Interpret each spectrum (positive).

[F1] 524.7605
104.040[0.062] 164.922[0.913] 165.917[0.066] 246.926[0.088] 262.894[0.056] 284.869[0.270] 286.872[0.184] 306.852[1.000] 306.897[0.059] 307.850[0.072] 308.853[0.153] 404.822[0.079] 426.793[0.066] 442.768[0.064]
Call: Likely inorganic or metal-containing ion. (p = 0.80). Retention time: 0.3 min.

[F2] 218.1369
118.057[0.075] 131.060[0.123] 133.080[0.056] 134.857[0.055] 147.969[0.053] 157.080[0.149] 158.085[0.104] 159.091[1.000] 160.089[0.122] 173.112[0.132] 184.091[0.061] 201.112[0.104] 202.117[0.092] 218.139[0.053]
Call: Neutral losses: NH3 to 201.112. Retention time: 0.4 min.

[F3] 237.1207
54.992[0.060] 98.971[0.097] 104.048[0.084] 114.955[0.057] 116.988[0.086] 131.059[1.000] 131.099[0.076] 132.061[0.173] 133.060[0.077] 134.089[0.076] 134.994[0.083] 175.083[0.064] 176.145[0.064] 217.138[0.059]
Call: Candidate ion formulas, none certain: C12H17N2O3+ 0.18. Retention time: 1.5 min.

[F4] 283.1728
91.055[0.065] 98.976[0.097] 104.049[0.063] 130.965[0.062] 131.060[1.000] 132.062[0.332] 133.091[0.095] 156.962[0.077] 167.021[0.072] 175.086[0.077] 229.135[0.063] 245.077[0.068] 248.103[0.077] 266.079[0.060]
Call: Ion formula C12H27O7+; adduct and structure open. Another ion of the same compound would help confirm this. Much of the strong signal is not assigned to this ion. Retention time: 2.6 min.

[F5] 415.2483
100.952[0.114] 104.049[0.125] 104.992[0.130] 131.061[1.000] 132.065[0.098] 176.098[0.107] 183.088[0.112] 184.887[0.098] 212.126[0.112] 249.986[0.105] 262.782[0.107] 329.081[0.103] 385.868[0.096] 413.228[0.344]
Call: Ion formula probably C18H39O10+. Another ion of the same compound would help confirm this. Much of the strong signal is not assigned to this ion. Retention time: 3.2 min.

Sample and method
Instrument: impact
Sample: extract: C18 solid-phase filter; material: sea surface water; method: injection 20 uL
Data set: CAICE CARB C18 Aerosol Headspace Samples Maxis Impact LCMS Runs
